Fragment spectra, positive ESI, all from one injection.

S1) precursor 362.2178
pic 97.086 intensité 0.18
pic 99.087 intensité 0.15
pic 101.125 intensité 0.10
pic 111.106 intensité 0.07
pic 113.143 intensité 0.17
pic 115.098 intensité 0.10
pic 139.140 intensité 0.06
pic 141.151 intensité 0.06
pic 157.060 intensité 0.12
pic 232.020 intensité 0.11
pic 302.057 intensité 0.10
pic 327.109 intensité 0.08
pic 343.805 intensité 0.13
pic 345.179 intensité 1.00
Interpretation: The ion is C17H32NO7+. A better scan would help confirm this. Elutes at 13.4 min.

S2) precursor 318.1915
pic 95.086 intensité 0.06 "C7H11+"
pic 97.065 intensité 0.48 "C6H9O+"
pic 99.044 intensité 1.00 "C5H7O2+"
pic 101.060 intensité 0.16 "C5H9O2+"
pic 109.064 intensité 0.06 "C7H9O+"
pic 109.101 intensité 0.07 "C8H13+"
pic 111.044 intensité 0.06 "C6H7O2+"
pic 113.060 intensité 0.13 "C6H9O2+"
pic 115.075 intensité 0.39 "C6H11O2+"
pic 123.081 intensité 0.10 "C8H11O+"
pic 141.091 intensité 0.08 "C8H13O2+"
pic 145.049 intensité 0.06 "C6H9O4+"
pic 157.086 intensité 0.45 "C8H13O3+"
pic 169.086 intensité 0.08 "C9H13O3+"
Interpretation: Likely formula C15H24O6 ([M+NH4]+, ion C15H28NO6+). Elutes at 13.4 min.
Structure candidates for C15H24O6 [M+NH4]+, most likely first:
  CC=COC1C(C2COC(C)(C)O2)OC2OC(C)(C)OC21, p=11%
  not listed, p=89%

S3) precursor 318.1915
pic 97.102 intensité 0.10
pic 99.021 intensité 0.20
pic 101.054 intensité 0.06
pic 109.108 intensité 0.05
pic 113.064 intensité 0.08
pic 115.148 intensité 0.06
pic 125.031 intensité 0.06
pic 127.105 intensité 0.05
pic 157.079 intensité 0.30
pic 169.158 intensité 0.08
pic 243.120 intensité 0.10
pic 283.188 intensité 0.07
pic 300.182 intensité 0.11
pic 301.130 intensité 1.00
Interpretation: The ion is C15H28NO6+. A better scan would help confirm this. Some main peaks are unassigned, so the spectrum may be mixed. Elutes at 13.4 min.

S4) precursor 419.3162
pic 99.043 intensité 0.05 "C5H7O2+"
pic 99.102 intensité 0.04
pic 109.101 intensité 0.06 "C8H13+"
pic 123.081 intensité 0.05 "C8H11O+"
pic 123.117 intensité 0.05 "C9H15+"
pic 125.832 intensité 0.04
pic 127.022 intensité 0.04
pic 149.023 intensité 1.00 "C8H5O3+"
pic 360.839 intensité 0.23
pic 362.381 intensité 0.04
pic 370.817 intensité 0.04
pic 401.305 intensité 0.05 "C26H41O3+ (H2O lost)"
pic 403.392 intensité 0.05
pic 419.312 intensité 0.45 "precursor"
Interpretation: Likely formula C26H42O4 ([M+H]+, ion C26H43O4+). Elutes at 13.4 min.
Structure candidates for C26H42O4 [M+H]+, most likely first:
  Diisononyl phthalate, CC(C)CCCCCCOC(=O)c1ccccc1C(=O)OCCCCCCC(C)C, p=30%
  Octyl decyl phthalate, CCCCCCCCCCOC(=O)c1ccccc1C(=O)OCCCCCCCC, p=4%
  not listed, p=66%

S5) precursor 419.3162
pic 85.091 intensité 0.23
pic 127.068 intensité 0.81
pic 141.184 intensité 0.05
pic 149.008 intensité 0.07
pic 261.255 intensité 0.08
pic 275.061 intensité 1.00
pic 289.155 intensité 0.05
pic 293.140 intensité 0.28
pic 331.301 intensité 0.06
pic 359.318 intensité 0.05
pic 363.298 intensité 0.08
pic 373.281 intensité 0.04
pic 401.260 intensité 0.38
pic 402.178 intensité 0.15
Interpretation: Ion formula probably C26H43O4+. A better scan would help confirm this. Some main peaks are unassigned, so the spectrum may be mixed. Elutes at 13.4 min.

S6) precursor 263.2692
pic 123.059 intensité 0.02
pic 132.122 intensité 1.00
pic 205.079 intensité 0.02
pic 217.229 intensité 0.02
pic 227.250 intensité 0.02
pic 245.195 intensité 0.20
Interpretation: Ion formula probably C14H35N2O2+. A better scan would help confirm this. Some main peaks are unassigned, so the spectrum may be mixed. Elutes at 13.4 min.

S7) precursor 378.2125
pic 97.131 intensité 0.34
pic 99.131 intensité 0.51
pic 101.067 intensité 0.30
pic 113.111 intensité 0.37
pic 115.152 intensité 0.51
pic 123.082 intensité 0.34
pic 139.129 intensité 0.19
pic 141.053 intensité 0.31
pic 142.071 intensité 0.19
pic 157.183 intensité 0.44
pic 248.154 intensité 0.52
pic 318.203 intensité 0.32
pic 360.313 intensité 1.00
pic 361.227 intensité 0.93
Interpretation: Ion formula probably C17H32NO8+. A better scan would help confirm this. Some main peaks are unassigned, so the spectrum may be mixed. Elutes at 13.5 min.

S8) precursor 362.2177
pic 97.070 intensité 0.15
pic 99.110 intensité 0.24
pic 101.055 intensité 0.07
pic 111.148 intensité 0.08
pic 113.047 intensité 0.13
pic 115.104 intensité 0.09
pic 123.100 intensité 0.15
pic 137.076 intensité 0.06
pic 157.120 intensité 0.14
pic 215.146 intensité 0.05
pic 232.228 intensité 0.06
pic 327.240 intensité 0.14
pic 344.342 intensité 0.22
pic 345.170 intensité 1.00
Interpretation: The ion is C17H32NO7+. A better scan would help confirm this. Elutes at 13.5 min.

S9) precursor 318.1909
pic 95.085 intensité 0.09 "C7H11+"
pic 97.065 intensité 0.41 "C6H9O+"
pic 99.044 intensité 1.00 "C5H7O2+"
pic 101.060 intensité 0.12 "C5H9O2+"
pic 109.065 intensité 0.05 "C7H9O+"
pic 113.060 intensité 0.11 "C6H9O2+"
pic 115.075 intensité 0.37 "C6H11O2+"
pic 123.080 intensité 0.07 "C8H11O+"
pic 125.060 intensité 0.06 "C7H9O2+"
pic 137.096 intensité 0.05 "C9H13O+"
pic 141.091 intensité 0.08 "C8H13O2+"
pic 145.050 intensité 0.06 "C6H9O4+"
pic 157.086 intensité 0.36 "C8H13O3+"
pic 169.086 intensité 0.05 "C9H13O3+"
Interpretation: Likely formula C15H24O6 ([M+NH4]+, ion C15H28NO6+). Elutes at 13.5 min.
Structure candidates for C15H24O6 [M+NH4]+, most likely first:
  CC=COC1C(C2COC(C)(C)O2)OC2OC(C)(C)OC21, p=11%
  not listed, p=89%

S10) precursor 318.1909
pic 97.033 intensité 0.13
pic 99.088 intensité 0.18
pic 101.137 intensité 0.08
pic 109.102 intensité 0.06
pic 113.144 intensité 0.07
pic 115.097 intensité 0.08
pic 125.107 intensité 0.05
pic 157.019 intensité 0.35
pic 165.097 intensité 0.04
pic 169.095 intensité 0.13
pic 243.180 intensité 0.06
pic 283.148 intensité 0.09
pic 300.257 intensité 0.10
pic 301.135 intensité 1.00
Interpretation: The ion is C15H28NO6+. A better scan would help confirm this. Some main peaks are unassigned, so the spectrum may be mixed. Elutes at 13.5 min.

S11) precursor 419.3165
pic 95.087 intensité 0.06
pic 95.960 intensité 0.05
pic 149.023 intensité 1.00 "C8H5O3+"
pic 157.927 intensité 0.04
pic 162.124 intensité 0.04
pic 168.975 intensité 0.05
pic 202.783 intensité 0.04
pic 293.249 intensité 0.04 "C19H33O2+"
pic 360.840 intensité 0.28
pic 419.311 intensité 0.43 "precursor"
Interpretation: Likely formula C26H42O4 ([M+H]+, ion C26H43O4+). Likely class: Benzene and substituted derivatives. A better scan would help confirm this. Elutes at 13.5 min.

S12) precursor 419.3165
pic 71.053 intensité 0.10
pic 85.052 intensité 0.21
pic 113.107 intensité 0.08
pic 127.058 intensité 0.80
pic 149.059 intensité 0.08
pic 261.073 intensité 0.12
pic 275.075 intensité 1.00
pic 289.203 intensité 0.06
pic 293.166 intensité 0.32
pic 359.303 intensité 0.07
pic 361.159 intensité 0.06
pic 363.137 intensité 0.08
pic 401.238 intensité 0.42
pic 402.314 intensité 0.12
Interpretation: Ion formula probably C26H43O4+. A better scan would help confirm this. Some main peaks are unassigned, so the spectrum may be mixed. Elutes at 13.5 min.

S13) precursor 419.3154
pic 101.140 intensité 0.05
pic 117.934 intensité 0.04
pic 123.081 intensité 0.06 "C8H11O+"
pic 125.125 intensité 0.05
pic 144.900 intensité 0.04
pic 145.096 intensité 0.05
pic 146.856 intensité 0.05
pic 149.023 intensité 1.00 "C8H5O3+"
pic 172.003 intensité 0.04
pic 196.090 intensité 0.05
pic 206.830 intensité 0.04
pic 214.191 intensité 0.04
pic 360.840 intensité 0.29
Interpretation: Likely formula C26H42O4 ([M+H]+, ion C26H43O4+). A better scan would help confirm this. Elutes at 13.7 min.
Structure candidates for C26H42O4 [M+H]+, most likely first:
  Diisononyl phthalate, CC(C)CCCCCCOC(=O)c1ccccc1C(=O)OCCCCCCC(C)C, p=30%
  2-(16-methylheptadecoxycarbonyl)benzoic acid, CC(C)CCCCCCCCCCCCCCCOC(=O)c1ccccc1C(=O)O, p=4%
  Octyl decyl phthalate, CCCCCCCCCCOC(=O)c1ccccc1C(=O)OCCCCCCCC, p=3%
  not listed, p=63%

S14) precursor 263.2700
pic 104.992 intensité 0.10
pic 123.080 intensité 0.02
pic 132.138 intensité 1.00 "C7H18NO+"
pic 203.107 intensité 0.02
pic 217.159 intensité 0.02
pic 245.117 intensité 0.03
pic 245.153 intensité 0.06
pic 245.226 intensité 0.03
Interpretation: Ion formula probably C14H35N2O2+. Elutes at 13.7 min.

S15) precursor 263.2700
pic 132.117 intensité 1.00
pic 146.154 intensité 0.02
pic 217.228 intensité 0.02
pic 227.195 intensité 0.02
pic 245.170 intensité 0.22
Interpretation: Ion formula probably C14H35N2O2+. A better scan would help confirm this. Some main peaks are unassigned, so the spectrum may be mixed. Elutes at 13.8 min.

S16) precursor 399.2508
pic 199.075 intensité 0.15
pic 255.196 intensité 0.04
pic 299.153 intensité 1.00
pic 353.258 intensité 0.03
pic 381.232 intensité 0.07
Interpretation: The ion is C18H40O7P+. A better scan would help confirm this. Some main peaks are unassigned, so the spectrum may be mixed. Elutes at 13.8 min.

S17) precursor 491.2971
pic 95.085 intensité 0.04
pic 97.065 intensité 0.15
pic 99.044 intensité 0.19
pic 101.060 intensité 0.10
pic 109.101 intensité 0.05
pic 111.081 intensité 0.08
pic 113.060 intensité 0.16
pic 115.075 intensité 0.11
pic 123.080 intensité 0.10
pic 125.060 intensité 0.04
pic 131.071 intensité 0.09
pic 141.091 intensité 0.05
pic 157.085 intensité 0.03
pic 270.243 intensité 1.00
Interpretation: Small ions: 131.071 C6H11O3+, 123.080 C8H11O+, 115.075 C6H11O2+, 113.060 C6H9O2+, 111.081 C7H11O+, 101.060 C5H9O2+, 99.044 C5H7O2+. Formula candidates: C23H43N2O9+, score 0.23. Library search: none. Elutes at 13.8 min.

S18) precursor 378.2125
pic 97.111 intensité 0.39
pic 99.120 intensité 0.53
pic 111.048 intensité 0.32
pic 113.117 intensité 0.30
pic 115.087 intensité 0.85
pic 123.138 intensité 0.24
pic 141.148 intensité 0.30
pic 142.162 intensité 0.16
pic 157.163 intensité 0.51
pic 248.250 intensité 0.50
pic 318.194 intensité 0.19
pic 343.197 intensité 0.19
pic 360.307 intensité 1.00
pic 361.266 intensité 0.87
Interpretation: Small ions: 115.087 C5H11N2O+. No formula scored well. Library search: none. Elutes at 13.8 min.

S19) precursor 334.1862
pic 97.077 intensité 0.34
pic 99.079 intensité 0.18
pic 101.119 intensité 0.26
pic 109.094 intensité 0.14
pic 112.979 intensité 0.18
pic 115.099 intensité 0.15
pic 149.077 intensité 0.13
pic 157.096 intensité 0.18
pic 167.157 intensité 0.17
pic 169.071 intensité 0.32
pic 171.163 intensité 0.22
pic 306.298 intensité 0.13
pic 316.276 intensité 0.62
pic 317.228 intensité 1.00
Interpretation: Ion formula probably C15H28NO7+. A better scan would help confirm this. Elutes at 13.8 min.

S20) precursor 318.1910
pic 95.085 intensité 0.06 "C7H11+"
pic 97.065 intensité 0.42 "C6H9O+"
pic 99.044 intensité 1.00 "C5H7O2+"
pic 101.060 intensité 0.14 "C5H9O2+"
pic 109.065 intensité 0.05 "C7H9O+"
pic 113.060 intensité 0.12 "C6H9O2+"
pic 115.075 intensité 0.33 "C6H11O2+"
pic 123.081 intensité 0.08 "C8H11O+"
pic 127.076 intensité 0.06 "C7H11O2+"
pic 137.096 intensité 0.08 "C9H13O+"
pic 141.091 intensité 0.06 "C8H13O2+"
pic 145.049 intensité 0.06 "C6H9O4+"
pic 157.086 intensité 0.43 "C8H13O3+"
pic 318.188 intensité 0.07 "precursor"
Interpretation: Likely formula C15H24O6 ([M+NH4]+, ion C15H28NO6+). Elutes at 13.9 min.
Structure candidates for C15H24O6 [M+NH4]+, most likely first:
  CC=COC1C(C2COC(C)(C)O2)OC2OC(C)(C)OC21, p=11%
  not listed, p=89%

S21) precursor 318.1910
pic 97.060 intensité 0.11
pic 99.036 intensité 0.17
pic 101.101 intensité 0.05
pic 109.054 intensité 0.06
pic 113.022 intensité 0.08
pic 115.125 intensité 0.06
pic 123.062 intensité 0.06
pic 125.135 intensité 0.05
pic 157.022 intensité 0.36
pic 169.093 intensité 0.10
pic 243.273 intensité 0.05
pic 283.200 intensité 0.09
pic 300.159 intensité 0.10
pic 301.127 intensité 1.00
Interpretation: The ion is C15H28NO6+. A better scan would help confirm this. Some main peaks are unassigned, so the spectrum may be mixed. Elutes at 13.9 min.

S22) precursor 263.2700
pic 104.992 intensité 0.11
pic 123.081 intensité 0.02
pic 132.138 intensité 1.00 "C7H18NO+"
pic 203.107 intensité 0.02
pic 217.159 intensité 0.02
pic 227.143 intensité 0.02
pic 245.118 intensité 0.02
pic 245.154 intensité 0.05
pic 245.191 intensité 0.02
pic 245.226 intensité 0.02
Interpretation: Ion formula probably C14H35N2O2+. Elutes at 13.9 min.

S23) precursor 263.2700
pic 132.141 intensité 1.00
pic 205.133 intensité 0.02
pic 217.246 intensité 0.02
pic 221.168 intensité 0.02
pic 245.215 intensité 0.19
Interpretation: Ion formula probably C14H35N2O2+. A better scan would help confirm this. Some main peaks are unassigned, so the spectrum may be mixed. Elutes at 13.9 min.

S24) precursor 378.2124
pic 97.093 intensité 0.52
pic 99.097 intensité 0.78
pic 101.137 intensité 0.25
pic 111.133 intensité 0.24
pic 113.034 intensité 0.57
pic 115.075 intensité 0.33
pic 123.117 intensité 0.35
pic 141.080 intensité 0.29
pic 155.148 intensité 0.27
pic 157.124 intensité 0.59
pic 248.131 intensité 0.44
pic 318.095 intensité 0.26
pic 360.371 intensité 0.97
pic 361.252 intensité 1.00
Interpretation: Small ions: 123.117 C9H15+, 115.075 C6H11O2+, 113.034 C4H5N2O2+. No formula scored well. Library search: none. Elutes at 14.0 min.

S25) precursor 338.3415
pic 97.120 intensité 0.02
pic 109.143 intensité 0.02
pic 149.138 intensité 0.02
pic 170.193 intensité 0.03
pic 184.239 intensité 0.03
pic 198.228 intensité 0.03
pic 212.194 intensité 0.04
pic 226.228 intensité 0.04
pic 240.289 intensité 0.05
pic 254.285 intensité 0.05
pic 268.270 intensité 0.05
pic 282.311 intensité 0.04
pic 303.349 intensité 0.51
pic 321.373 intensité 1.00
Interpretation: The ion is C22H44NO+. A better scan would help confirm this. Some main peaks are unassigned, so the spectrum may be mixed. Elutes at 14.0 min.

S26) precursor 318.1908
pic 95.085 intensité 0.04 "C7H11+"
pic 97.065 intensité 0.45 "C6H9O+"
pic 99.044 intensité 1.00 "C5H7O2+"
pic 101.060 intensité 0.17 "C5H9O2+"
pic 109.065 intensité 0.05 "C7H9O+"
pic 113.060 intensité 0.11 "C6H9O2+"
pic 115.075 intensité 0.32 "C6H11O2+"
pic 123.080 intensité 0.07 "C8H11O+"
pic 125.059 intensité 0.06 "C7H9O2+"
pic 137.096 intensité 0.04 "C9H13O+"
pic 141.091 intensité 0.05 "C8H13O2+"
pic 145.049 intensité 0.04 "C6H9O4+"
pic 157.086 intensité 0.41 "C8H13O3+"
pic 318.189 intensité 0.07 "precursor"
Interpretation: Likely formula C15H24O6 ([M+NH4]+, ion C15H28NO6+). Elutes at 14.0 min.
Structure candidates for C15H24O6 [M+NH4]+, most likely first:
  CC=COC1C(C2COC(C)(C)O2)OC2OC(C)(C)OC21, p=11%
  not listed, p=89%

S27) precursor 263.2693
pic 104.992 intensité 0.09
pic 123.080 intensité 0.02
pic 132.138 intensité 1.00 "C7H18NO+"
pic 137.096 intensité 0.02
pic 203.107 intensité 0.03
pic 217.159 intensité 0.02
pic 245.118 intensité 0.04
pic 245.153 intensité 0.05
pic 245.227 intensité 0.03
Interpretation: Ion formula probably C14H35N2O2+. Elutes at 14.1 min.

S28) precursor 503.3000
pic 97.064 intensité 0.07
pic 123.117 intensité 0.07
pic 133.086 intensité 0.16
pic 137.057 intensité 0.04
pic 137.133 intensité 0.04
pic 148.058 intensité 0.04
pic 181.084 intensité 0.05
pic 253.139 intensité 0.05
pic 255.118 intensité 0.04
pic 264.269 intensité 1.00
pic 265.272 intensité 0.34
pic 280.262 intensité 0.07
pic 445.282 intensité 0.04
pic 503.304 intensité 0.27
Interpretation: Small ions: 133.086 C6H13O3+, 123.117 C9H15+. No formula scored well. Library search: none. Elutes at 14.1 min.

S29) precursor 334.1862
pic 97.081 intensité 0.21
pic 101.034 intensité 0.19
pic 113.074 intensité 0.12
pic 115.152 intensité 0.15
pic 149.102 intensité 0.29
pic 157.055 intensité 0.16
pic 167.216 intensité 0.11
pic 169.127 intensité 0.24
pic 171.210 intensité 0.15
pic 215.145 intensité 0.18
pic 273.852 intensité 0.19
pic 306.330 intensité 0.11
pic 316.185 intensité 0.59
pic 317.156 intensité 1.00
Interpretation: Small ions: 101.034 C3H5N2O2+. No formula scored well. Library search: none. Elutes at 14.2 min.

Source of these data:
Mass spectrometer: LTQ Velos ETD
Study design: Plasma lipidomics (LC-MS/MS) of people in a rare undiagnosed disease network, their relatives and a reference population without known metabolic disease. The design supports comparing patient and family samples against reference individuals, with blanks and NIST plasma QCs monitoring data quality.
Method: LC-MS/MS lipidomics positive mode
Run type: pooled QC
Project: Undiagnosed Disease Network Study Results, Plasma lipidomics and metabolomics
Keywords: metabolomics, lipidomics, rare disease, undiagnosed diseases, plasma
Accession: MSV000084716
